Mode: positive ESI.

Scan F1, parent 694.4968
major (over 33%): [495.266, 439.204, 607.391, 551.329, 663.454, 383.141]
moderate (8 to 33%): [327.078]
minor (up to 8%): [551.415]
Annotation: Losses from the precursor: CH5N to 663.454. Formula candidates: C43H69NO4P+ (score 0.17, explains 94%). Observed at 11.2 min.

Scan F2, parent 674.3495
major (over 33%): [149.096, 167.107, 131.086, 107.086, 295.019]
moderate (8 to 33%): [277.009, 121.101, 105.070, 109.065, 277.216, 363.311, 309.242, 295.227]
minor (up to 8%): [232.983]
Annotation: Small ions: 167.107 C10H15O2+, 149.096 C10H13O+, 131.086 C10H11+, 121.101 C9H13+, 109.065 C7H9O+, 107.086 C8H11+, 105.070 C8H9+. Observed at 12.1 min.

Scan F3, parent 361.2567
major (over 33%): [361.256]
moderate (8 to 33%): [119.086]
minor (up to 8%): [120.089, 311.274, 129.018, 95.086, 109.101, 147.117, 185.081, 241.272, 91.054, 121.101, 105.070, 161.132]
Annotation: Small ions: 161.132 C12H17+, 147.117 C11H15+, 129.018 C5H5O4+, 121.101 C9H13+, 119.086 C9H11+, 109.101 C8H13+, 105.070 C8H9+, 95.086 C7H11+, 91.054 C7H7+. Observed at 11.4 min.

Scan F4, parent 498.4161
major (over 33%): [214.180 [C12H24NO2+], 95.086 [C7H11+], 161.133 [C12H17+], 179.143 [C12H19O+]]
moderate (8 to 33%): [197.154 [C12H21O2+], 81.070 [C6H9+], 215.164 [C12H23O3+], 109.101 [C8H13+], 133.101 [C10H13+], 228.196 [C13H26NO2+], 119.085 [C9H11+], 83.086 [C6H11+], 97.101 [C7H13+], 85.065 [C5H9O+]]
Annotation: Tentative composition C29H56NO5+. Confidence 0.88. Observed at 11.7 min.

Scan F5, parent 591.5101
major (over 33%): [210.185 [C13H24NO+], 437.373 [C26H49N2O3+ (loss of C10H18O)]]
moderate (8 to 33%): [227.212 [C13H27N2O+], 212.200 [C13H26NO+], 81.070 [C6H9+], 228.196 [C13H26NO2+]]
minor (up to 8%): [186.149 [C10H20NO2+], 455.382, 420.350, 226.181 [C13H24NO2+], 95.085 [C7H11+], 419.364 [C26H47N2O2+ (loss of C10H20O2)], 109.101, 438.357]
Annotation: Tentative composition C36H67N2O4+. Confidence 0.68. Observed at 12.2 min.

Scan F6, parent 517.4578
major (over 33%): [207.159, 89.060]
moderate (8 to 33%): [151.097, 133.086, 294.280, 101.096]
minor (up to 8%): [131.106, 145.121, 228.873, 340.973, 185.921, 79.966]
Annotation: Small ions: 151.097 C6H15O4+, 133.086 C6H13O3+, 131.106 C7H15O2+, 101.096 C6H13O+, 89.060 C4H9O2+. Observed at 11.9 min.

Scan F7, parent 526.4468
major (over 33%): [228.196 [C13H26NO2+], 95.086 [C7H11+], 214.180 [C12H24NO2+], 242.212 [C14H28NO2+], 175.148 [C13H19+], 109.101 [C8H13+], 81.070 [C6H9+], 161.132 [C12H17+], 133.101 [C10H13+], 83.086 [C6H11+], 97.101 [C7H13+]]
moderate (8 to 33%): [179.144 [C12H19O+], 193.159 [C13H21O+], 189.164 [C14H21+]]
Annotation: Composition C31H60NO5+; not identified further. This scan alone may not settle the call. Confidence 0.95. Observed at 12.3 min.

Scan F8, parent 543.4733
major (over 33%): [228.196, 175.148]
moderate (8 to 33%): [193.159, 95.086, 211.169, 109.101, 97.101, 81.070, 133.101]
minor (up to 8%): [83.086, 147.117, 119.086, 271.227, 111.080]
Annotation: Formula candidates: C31H63N2O5+ (score 0.75, explains 100%). Top candidate: [M+NH4]+ of C31H59NO5. Under C31H63N2O5+: main product ions: 271.227 C16H31O3+, 228.196 C13H26NO2+, 211.169 C13H23O2+, 193.159 C13H21O+, 175.148 C13H19+, 147.117 C11H15+, 133.101 C10H13+, 119.086 C9H11+, 111.080 C7H11O+, 109.101 C8H13+, 97.101 C7H13+, 95.086 C7H11+, 83.086 C6H11+, 81.070 C6H9+. Observed at 11.9 min.

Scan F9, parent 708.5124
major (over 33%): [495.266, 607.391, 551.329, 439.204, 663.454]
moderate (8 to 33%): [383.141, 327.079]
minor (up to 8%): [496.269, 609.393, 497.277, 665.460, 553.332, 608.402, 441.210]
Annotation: Losses from the precursor: C2H7N to 663.454. Formula candidates: C44H71NO4P+ (score 0.11, explains 81%). Observed at 11.3 min.

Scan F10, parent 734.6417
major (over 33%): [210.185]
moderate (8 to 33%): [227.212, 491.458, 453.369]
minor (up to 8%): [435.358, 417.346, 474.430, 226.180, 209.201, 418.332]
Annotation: Formula candidates: C44H84N3O5+ (score 0.25, explains 100%). Observed at 12.1 min.

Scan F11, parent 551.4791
major (over 33%): [226.180 [C13H24NO2+], 259.191 [C14H27O4+]]
moderate (8 to 33%): [258.206 [C14H28NO3+], 163.148 [C12H19+], 181.159 [C12H21O+], 238.181 [C14H24NO2+], 171.138 [C10H19O2+], 173.132 [C13H17+], 180.175 [C12H22N+], 81.070 [C6H9+]]
minor (up to 8%): [172.141, 95.086 [C7H11+], 107.085 [C8H11+], 97.101 [C7H13+]]
Annotation: Tentative composition C33H63N2O4+. Confidence 0.54. Observed at 12.4 min.

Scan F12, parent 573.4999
major (over 33%): [210.185 [C13H24NO+], 325.253]
moderate (8 to 33%): [409.379 [C25H49N2O2+ (loss of C11H16O)], 145.101 [C11H13+], 227.212 [C13H27N2O+], 342.280 [C23H36NO+], 157.101 [C12H13+]]
minor (up to 8%): [159.117 [C12H15+], 95.086 [C7H11+], 171.117 [C13H15+], 131.085 [C10H11+], 143.086 [C11H11+], 297.258, 392.353]
Annotation: Tentatively the lipid Cer 36:6;O2 (C36H61NO3, [M+NH4]+). Confidence 0.57. Observed at 11.8 min.

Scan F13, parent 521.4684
major (over 33%): [228.196 [C13H26NO2+], 175.148 [C13H19+], 193.159 [C13H21O+], 240.196 [C14H26NO2+], 95.086 [C7H11+], 109.101 [C8H13+]]
moderate (8 to 33%): [211.169 [C13H23O2+], 83.086 [C6H11+], 81.070 [C6H9+], 97.101 [C7H13+], 282.279 [C18H36NO+], 133.101 [C10H13+], 119.085 [C9H11+], 151.148 [C11H19+]]
Annotation: Tentative composition C32H61N2O3+. Confidence 0.54. Observed at 12.1 min.

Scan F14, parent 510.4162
major (over 33%): [89.060, 200.165 [C11H22NO2+], 133.086, 95.086 [C7H11+], 283.176, 81.070 [C6H9+], 228.196 [C13H26NO2+]]
moderate (8 to 33%): [147.117 [C11H15+], 183.138 [C11H19O2+], 85.065 [C5H9O+], 109.101 [C8H13+], 175.148 [C13H19+], 165.128 [C11H17O+], 201.147]
Annotation: Tentative composition C30H56NO5+. Confidence 0.58. Observed at 11.6 min.

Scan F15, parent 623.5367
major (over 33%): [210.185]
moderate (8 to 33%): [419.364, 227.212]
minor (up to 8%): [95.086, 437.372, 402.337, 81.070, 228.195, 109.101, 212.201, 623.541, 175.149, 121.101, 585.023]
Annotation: Formula candidates: C37H71N2O5+ (score 0.76, explains 78%). Under C37H71N2O5+: main product ions: 419.364 C26H47N2O2+, 227.212 C13H27N2O+, 210.185 C13H24NO+, 95.086 C7H11+, 81.070 C6H9+. Observed at 12.0 min.

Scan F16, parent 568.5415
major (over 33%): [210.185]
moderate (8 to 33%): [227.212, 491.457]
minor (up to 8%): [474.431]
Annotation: Formula candidates: C34H70N3O3+ (score 0.54, explains 91%). Top candidate: [M+H]+ of C34H69N3O3. Under C34H70N3O3+: assigned ions: 491.457 C31H59N2O2+, 227.212 C13H27N2O+, 210.185 C13H24NO+. Observed at 12.1 min.

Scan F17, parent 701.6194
major (over 33%): [384.326 [C26H42NO+], 401.353 [C26H45N2O+], 665.598 [C44H77N2O2+ (loss of 2 H2O)], 105.070 [C8H9+]]
moderate (8 to 33%): [131.086 [C10H11+], 117.070 [C9H9+], 355.299 [C25H39O+], 145.101 [C11H13+]]
minor (up to 8%): [367.300 [C26H39O+], 143.086 [C11H11+], 159.117 [C12H15+], 201.164 [C15H21+], 122.096, 187.148]
Annotation: [M+H]+ of C44H80N2O4; a weak lead is CCCCCCC(O)CCCCCCCCCCC(=O)NCc1cccc(CNC(=O)CCCCCCCCCCC(O)CCCCCC)c1 or something close to it. Likely class: Fatty Acyls. Confidence 0.53. Observed at 12.2 min.
Candidates for C44H80N2O4 [M+H]+, with the chance of each: CCCCCCC(O)CCCCCCCCCCC(=O)NCc1cccc(CNC(=O)CCCCCCCCCCC(O)CCCCCC)c1, p=0.53 | other, p=0.47

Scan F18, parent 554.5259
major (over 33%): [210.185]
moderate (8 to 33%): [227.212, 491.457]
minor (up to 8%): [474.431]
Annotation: Formula candidates: C33H68N3O3+ (score 0.58, explains 89%). Top candidate: [M+H]+ of C33H67N3O3. Under C33H68N3O3+: fragments: 491.457 C31H59N2O2+, 227.212 C13H27N2O+, 210.185 C13H24NO+. Observed at 12.1 min.

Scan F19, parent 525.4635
major (over 33%): [298.274 [C18H36NO2+], 228.196 [C13H26NO2+], 95.086 [C7H11+], 263.237 [C18H31O+], 299.258 [C18H35O3+], 81.070 [C6H9+], 175.148 [C13H19+], 97.101 [C7H13+], 245.227 [C18H29+], 109.101 [C8H13+], 83.086 [C6H11+], 280.264 [C18H34NO+]]
moderate (8 to 33%): [193.159 [C13H21O+], 281.248 [C18H33O2+]]
Annotation: Tentative composition C31H61N2O4+. This ion alone may not settle the call. Confidence 0.88. Observed at 11.5 min.

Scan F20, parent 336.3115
major (over 33%): [103.075 [C5H11O2+]]
moderate (8 to 33%): [89.060, 87.044 [C4H7O2+], 151.096 [C6H15O4+ (loss of C12H27N)], 85.101 [C6H13+], 318.222]
minor (up to 8%): [224.107, 133.086, 81.070 [C6H9+], 119.071 [C5H11O3+], 83.086 [C6H11+], 95.085 [C7H11+], 319.289, 97.101]
Annotation: Tentative composition C18H42NO4+. Confidence 0.55. Observed at 11.4 min.

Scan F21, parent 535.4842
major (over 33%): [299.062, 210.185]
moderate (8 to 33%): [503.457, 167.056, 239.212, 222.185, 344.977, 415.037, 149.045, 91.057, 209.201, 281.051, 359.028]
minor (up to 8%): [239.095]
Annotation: Losses from the precursor: CH4O to 503.457. Small ions: 149.045 C5H9O5+. Observed at 12.1 min.

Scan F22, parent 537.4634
major (over 33%): [226.180 [C13H24NO2+], 282.279 [C18H36NO+]]
moderate (8 to 33%): [245.175 [C13H25O4+], 238.180 [C14H24NO2+], 281.295 [C18H37N2+], 163.148 [C12H19+], 299.306 [C18H39N2O+], 180.175 [C12H22N+], 244.191 [C13H26NO3+], 256.190 [C14H26NO3+]]
minor (up to 8%): [181.159 [C12H21O+], 95.086 [C7H11+], 208.169 [C13H22NO+], 107.086 [C8H11+]]
Annotation: Tentative composition C32H61N2O4+. Confidence 0.54. Observed at 11.7 min.

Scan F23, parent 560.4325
major (over 33%): [228.196 [C13H26NO2+], 175.148 [C13H19+], 193.159 [C13H21O+], 95.086 [C7H11+]]
moderate (8 to 33%): [109.101 [C8H13+], 81.070 [C6H9+], 211.169 [C13H23O2+], 97.101 [C7H13+], 83.086 [C6H11+], 107.086 [C8H11+], 133.101 [C10H13+], 119.085 [C9H11+], 135.117 [C10H15+], 137.096 [C9H13O+]]
Annotation: Tentative composition C34H58NO5+. Confidence 0.80. Observed at 11.7 min.

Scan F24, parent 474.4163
major (over 33%): [135.117 [C10H15+], 95.086 [C7H11+], 109.101 [C8H13+], 107.085 [C8H11+], 121.101 [C9H13+]]
moderate (8 to 33%): [87.044 [C4H7O2+], 153.127 [C10H17O+], 83.086 [C6H11+], 93.070 [C7H9+], 191.179 [C14H23+], 107.070 [C4H11O3+], 81.070 [C6H9+], 89.060, 149.133 [C11H17+]]
Annotation: Tentative composition C27H56NO5+. Confidence 0.53. Observed at 11.7 min.

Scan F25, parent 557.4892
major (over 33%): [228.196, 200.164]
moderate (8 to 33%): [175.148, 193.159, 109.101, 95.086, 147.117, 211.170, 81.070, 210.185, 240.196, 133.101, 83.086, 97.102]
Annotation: Formula candidates: C32H65N2O5+ (score 0.84, explains 96%). Under C32H65N2O5+: assigned ions: 240.196 C14H26NO2+, 228.196 C13H26NO2+, 211.170 C13H23O2+, 210.185 C13H24NO+, 200.164 C11H22NO2+, 193.159 C13H21O+, 175.148 C13H19+, 147.117 C11H15+, 133.101 C10H13+, 109.101 C8H13+, 97.102 C7H13+, 95.086 C7H11+, 83.086 C6H11+, 81.070 C6H9+. Observed at 12.0 min.

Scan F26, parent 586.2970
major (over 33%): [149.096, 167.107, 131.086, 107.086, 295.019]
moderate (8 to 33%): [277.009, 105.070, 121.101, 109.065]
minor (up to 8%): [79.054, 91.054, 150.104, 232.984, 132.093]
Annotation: Small ions: 149.096 C10H13O+, 131.086 C10H11+, 121.101 C9H13+, 109.065 C7H9O+, 107.086 C8H11+, 105.070 C8H9+, 91.054 C7H7+, 79.054 C6H7+. Formula candidates: C27H44N3O11+ (score 0.29, explains 97%). Observed at 12.3 min.

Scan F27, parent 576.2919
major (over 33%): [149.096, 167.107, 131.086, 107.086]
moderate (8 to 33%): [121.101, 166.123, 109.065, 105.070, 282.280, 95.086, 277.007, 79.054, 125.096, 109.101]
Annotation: Small ions: 166.123 C10H16NO+, 149.096 C10H13O+, 131.086 C10H11+, 125.096 C8H13O+, 121.101 C9H13+, 109.101 C8H13+, 109.065 C7H9O+, 107.086 C8H11+, 105.070 C8H9+, 95.086 C7H11+, 79.054 C6H7+. Formula candidates: C29H42N3O9+ (score 0.19, explains 96%). Observed at 11.8 min.

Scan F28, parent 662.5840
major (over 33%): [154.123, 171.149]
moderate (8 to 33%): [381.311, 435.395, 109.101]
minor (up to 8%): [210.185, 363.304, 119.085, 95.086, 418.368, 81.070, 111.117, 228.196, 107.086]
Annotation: Small ions: 171.149 C9H19N2O+, 154.123 C9H16NO+, 109.101 C8H13+. Formula candidates: C40H76N3O4+ (score 0.22, explains 95%). Observed at 11.7 min.

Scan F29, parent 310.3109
major (over 33%): [310.310 [C20H40NO+ (precursor)], 293.284 [C20H37O+ (loss of NH3)], 95.086 [C7H11+], 83.086 [C6H11+], 81.070 [C6H9+]]
moderate (8 to 33%): [135.116 [C10H15+ (loss of C10H25NO)], 275.274 [C20H35+ (loss of H2O + NH3)], 97.101 [C7H13+], 121.101 [C9H13+ (loss of C11H27NO)], 111.117 [C8H15+ (loss of C12H25NO)], 149.132 [C11H17+ (loss of C9H23NO)], 111.081 [C7H11O+ (loss of C13H29N)], 139.112 [C9H15O+ (loss of C11H25N)], 109.101 [C8H13+]]
Annotation: C20H40NO+; most likely C20H39NO as [M+H]+. No structure assigned. Confidence 0.81. Observed at 11.8 min.

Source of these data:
Source given for the study: environmental samples
MS platform: Q Exactive
Preparation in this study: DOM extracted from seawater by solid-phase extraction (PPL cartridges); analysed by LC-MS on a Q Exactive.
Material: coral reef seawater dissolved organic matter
Setting: coral reef
Method: Q Exactive LC-MS
Extract: solid-phase extraction (PPL)
Study: DOM - Curacao Coral Reef
Tags: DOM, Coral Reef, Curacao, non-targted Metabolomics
